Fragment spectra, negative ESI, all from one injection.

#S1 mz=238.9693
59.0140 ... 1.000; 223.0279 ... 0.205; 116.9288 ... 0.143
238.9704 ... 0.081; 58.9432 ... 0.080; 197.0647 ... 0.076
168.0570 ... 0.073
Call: Candidate ion formulas, none certain: C6H7O6S2- (score 0.19, explains 38%). Observed at 802 s. Energy setting: 40.

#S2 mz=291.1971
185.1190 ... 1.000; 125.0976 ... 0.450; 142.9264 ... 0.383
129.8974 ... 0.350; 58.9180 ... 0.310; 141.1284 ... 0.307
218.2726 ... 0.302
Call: Best ion formula, uncertain: C18H27O3-. Confidence 0.71. The spectrum may be mixed. Observed at 806 s. Energy setting: 40.
Fragment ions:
  185.1190: C10H17O3-
  141.1284: C9H17O-
  125.0976: C8H13O-

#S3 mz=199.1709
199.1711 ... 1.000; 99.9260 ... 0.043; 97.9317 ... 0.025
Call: Composition C12H23O2-; not identified further. Observed at 818 s. Energy setting: 40.

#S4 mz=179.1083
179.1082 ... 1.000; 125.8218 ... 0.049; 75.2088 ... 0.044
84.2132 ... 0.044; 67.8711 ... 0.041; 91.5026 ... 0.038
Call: Best ion formula, uncertain: C11H15O2-. A better scan would help confirm this. Observed at 804 s. Energy setting: 40.

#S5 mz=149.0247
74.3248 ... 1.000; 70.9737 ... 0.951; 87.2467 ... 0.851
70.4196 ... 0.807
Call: Composition C8H5O3-; not identified further. A better scan would help confirm this. Much of the strong signal is not assigned to this ion. Observed at 808 s. Energy setting: 40.

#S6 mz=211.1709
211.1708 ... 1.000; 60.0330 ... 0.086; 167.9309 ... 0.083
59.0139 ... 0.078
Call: Best ion formula, uncertain: C13H23O2-. Observed at 813 s. Energy setting: 40.

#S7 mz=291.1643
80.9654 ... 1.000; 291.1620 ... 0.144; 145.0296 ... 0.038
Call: Best ion formula, uncertain: C14H27O4S-. Confidence 0.86. Observed at 811 s. Energy setting: 40.
Fragment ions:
  291.1620: precursor
  80.9654: HO3S-

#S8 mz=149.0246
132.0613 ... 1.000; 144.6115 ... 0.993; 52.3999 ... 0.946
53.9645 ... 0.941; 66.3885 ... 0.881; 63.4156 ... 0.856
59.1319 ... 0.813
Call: Composition C8H5O3-; not identified further. A better scan would help confirm this. Much of the strong signal is not assigned to this ion. Observed at 818 s. Energy setting: 40.

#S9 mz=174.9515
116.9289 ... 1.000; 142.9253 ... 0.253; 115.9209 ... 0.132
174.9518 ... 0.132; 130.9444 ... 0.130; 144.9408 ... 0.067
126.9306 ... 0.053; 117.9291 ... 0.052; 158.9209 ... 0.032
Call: Reads as inorganic or metal-containing ion. Confidence 0.80. Observed at 803 s. Energy setting: 40.

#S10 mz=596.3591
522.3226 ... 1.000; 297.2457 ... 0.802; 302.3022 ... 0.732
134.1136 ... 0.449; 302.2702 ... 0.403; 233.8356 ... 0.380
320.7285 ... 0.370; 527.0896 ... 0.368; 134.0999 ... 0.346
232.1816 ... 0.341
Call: Best ion formula, uncertain: C28H55NO10P-. Much of the strong signal is not assigned to this ion. Observed at 810 s. Energy setting: 40.

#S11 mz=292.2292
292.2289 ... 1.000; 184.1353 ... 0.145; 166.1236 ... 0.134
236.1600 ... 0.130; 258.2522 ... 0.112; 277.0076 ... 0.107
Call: Best ion formula, uncertain: C18H30NO2-. Observed at 808 s. Energy setting: 40.

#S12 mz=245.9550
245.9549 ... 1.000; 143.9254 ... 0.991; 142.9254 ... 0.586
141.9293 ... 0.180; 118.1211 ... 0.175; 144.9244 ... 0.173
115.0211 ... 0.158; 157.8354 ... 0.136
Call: Reads as inorganic or metal-containing ion. Confidence 0.80. The spectrum may be mixed. Observed at 808 s. Energy setting: 40.

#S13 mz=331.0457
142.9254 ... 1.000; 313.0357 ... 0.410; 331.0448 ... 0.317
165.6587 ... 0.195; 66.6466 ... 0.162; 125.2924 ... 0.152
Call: Reads as inorganic or metal-containing ion. A better scan would help confirm this. Confidence 0.78. The spectrum may be mixed. Observed at 803 s. Energy setting: 40.

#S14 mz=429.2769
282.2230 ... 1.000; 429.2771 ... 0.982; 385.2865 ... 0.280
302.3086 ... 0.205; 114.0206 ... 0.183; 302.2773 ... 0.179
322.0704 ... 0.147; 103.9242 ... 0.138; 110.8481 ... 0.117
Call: Best ion formula, uncertain: C25H37N2O4-. A better scan would help confirm this. Confidence 0.87. Observed at 813 s. Energy setting: 40.
Fragment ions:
  429.2771: precursor
  385.2865: C24H37N2O2- (loss of CO2)
  282.2230: C20H28N-
  114.0206: C4H4NO3-

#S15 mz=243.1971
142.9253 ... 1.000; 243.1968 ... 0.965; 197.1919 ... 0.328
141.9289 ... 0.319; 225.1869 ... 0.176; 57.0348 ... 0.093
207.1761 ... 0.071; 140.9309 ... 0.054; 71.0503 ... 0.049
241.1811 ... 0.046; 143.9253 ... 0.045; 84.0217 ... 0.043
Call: Composition C14H27O3-; not identified further. Observed at 806 s. Energy setting: 40.

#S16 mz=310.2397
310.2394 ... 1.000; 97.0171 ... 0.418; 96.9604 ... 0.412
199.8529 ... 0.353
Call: Best ion formula, uncertain: C18H32NO3-. A better scan would help confirm this. Observed at 815 s. Energy setting: 40.

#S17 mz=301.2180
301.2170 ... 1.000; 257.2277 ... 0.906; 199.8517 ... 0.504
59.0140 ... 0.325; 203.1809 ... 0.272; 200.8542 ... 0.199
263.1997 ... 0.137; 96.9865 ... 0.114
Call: Tentatively the lipid FA 20:5 (C20H30O2, [M-H]-). Confidence 0.57. Observed at 817 s. Energy setting: 40.
Fragment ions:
  301.2170: precursor
  257.2277: C19H29- (loss of CO2)
  203.1809: C15H23- (loss of C5H6O2)
  59.0140: C2H3O2-

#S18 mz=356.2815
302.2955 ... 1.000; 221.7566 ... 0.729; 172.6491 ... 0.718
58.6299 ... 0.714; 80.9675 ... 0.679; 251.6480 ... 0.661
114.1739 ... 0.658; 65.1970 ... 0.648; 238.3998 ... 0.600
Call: Best ion formula, uncertain: C20H38NO4-. A better scan would help confirm this. Much of the strong signal is not assigned to this ion. Observed at 811 s. Energy setting: 40.

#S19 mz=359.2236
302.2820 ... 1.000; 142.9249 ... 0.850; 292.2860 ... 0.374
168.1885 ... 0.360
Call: Best ion formula, uncertain: C22H31O4-. Much of the strong signal is not assigned to this ion. Observed at 813 s. Energy setting: 40.

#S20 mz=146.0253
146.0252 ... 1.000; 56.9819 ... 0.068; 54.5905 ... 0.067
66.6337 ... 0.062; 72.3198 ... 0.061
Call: Best ion formula, uncertain: C8H4NO2-. A better scan would help confirm this. Observed at 806 s. Energy setting: 40.

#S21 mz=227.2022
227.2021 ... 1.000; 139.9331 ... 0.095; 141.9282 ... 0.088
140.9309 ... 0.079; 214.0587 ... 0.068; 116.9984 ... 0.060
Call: Composition C14H27O2-; not identified further. Observed at 809 s. Energy setting: 40.

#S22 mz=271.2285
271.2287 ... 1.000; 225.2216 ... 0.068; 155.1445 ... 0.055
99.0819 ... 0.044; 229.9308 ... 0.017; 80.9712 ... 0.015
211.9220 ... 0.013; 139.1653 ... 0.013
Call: Composition C16H31O3-; not identified further. A better scan would help confirm this. Observed at 817 s. Energy setting: 40.

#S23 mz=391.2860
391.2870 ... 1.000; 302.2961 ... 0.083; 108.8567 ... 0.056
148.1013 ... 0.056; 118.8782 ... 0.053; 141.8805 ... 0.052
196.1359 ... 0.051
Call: Best ion formula, uncertain: C24H39O4-. A better scan would help confirm this. Observed at 808 s. Energy setting: 40.

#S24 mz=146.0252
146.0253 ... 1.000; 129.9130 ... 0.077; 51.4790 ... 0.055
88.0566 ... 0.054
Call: Best ion formula, uncertain: C8H4NO2-. A better scan would help confirm this. Observed at 816 s. Energy setting: 40.

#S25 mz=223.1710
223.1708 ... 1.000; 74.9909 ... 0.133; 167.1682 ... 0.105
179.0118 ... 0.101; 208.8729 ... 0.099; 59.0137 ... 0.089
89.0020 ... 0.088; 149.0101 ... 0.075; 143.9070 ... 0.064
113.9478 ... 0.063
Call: Best ion formula, uncertain: C14H23O2-. A better scan would help confirm this. The spectrum may be mixed. Observed at 814 s. Energy setting: 40.

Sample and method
Source: Mus musculus
Acquired on: Thermo Q Exactive HF hybrid Orbitrap
Study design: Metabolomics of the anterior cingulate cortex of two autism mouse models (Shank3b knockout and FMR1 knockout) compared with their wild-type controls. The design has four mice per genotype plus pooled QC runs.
Genotype: FMR1 knockout
Material: anterior cingulate cortex
Run details: chromatography: Reversed phase; Thermo Hypersil GOLD aQ (100 x 2.1mm,1.9um); sample source: Anterior Cingulate Cortex; treatment: KO
Title: Metabolic analysis of Anterior Cingulate Cortex in two Autism Spectrum Disorder mouse models
